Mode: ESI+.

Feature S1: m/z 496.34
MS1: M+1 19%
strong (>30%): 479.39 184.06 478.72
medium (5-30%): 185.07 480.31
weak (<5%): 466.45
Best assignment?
Tentative composition C24H51NO7P+. RT 103.8 min. Energy setting: 35.

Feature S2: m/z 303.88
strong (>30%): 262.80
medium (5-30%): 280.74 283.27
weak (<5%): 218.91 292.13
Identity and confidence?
Likely inorganic or metal-containing ion. (p = 0.65). RT 105.2 min. Energy setting: 35.

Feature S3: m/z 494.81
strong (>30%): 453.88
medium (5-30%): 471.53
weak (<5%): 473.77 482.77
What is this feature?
Likely inorganic or metal-containing ion. (p = 0.65). RT 105.2 min. Energy setting: 35.

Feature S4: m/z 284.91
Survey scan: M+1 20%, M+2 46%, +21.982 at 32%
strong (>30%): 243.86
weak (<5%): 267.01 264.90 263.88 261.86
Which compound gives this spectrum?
Likely inorganic or metal-containing ion. (p = 0.65). RT 105.3 min. Energy setting: 35.

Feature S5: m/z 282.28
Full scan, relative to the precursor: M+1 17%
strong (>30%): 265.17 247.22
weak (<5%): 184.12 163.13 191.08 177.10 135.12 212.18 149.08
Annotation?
Tentative composition C18H36NO+. RT 104.9 min. Energy setting: 35.

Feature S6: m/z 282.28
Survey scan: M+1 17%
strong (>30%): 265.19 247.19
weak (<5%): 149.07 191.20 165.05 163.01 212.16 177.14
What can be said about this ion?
Tentative composition C18H36NO+. This scan alone may not settle the call. RT 104.9 min. Energy setting: 35.

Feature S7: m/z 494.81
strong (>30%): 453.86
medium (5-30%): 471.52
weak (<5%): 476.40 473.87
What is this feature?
Likely inorganic or metal-containing ion. (p = 0.65). RT 105.2 min. Energy setting: 35.

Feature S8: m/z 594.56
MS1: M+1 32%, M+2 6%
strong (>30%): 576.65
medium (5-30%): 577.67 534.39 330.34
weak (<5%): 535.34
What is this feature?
Likely inorganic or metal-containing ion. (p = 0.80). RT 105.0 min. Energy setting: 35.

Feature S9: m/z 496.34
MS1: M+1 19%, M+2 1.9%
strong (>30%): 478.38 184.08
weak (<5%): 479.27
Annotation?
Tentative composition C24H51NO7P+. This scan alone may not settle the call. RT 104.9 min. Energy setting: 35.

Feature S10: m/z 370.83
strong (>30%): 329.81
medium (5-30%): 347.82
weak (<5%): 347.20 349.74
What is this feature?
Likely inorganic or metal-containing ion. (p = 0.65). RT 105.2 min. Energy setting: 35.

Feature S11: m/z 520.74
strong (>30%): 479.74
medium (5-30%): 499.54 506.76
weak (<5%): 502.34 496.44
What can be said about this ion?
Likely inorganic or metal-containing ion. (p = 0.65) The spectrum may be mixed. RT 105.2 min. Energy setting: 35.

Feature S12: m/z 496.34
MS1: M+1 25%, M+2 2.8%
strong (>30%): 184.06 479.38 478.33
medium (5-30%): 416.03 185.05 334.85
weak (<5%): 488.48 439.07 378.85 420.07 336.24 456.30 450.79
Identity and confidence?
Tentative composition C24H51NO7P+. This scan alone may not settle the call. RT 105.1 min. Energy setting: 35.

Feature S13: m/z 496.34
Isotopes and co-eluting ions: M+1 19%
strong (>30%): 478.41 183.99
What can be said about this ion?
Tentative composition C24H51NO7P+. RT 104.1 min. Energy setting: 35.

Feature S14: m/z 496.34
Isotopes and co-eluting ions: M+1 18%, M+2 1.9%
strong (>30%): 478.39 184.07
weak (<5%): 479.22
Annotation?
Tentative composition C24H51NO7P+. RT 105.0 min. Energy setting: 35.

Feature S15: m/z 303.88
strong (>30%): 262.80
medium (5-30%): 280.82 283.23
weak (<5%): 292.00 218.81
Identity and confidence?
Likely inorganic or metal-containing ion. (p = 0.65). RT 105.2 min. Energy setting: 35.

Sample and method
Listed for the study as a whole: food metagenome, blank sample
MS platform: LTQ-FT (Thermo Fisher Scientific)
This injection: organism: food metagenome; food: Bread
Title: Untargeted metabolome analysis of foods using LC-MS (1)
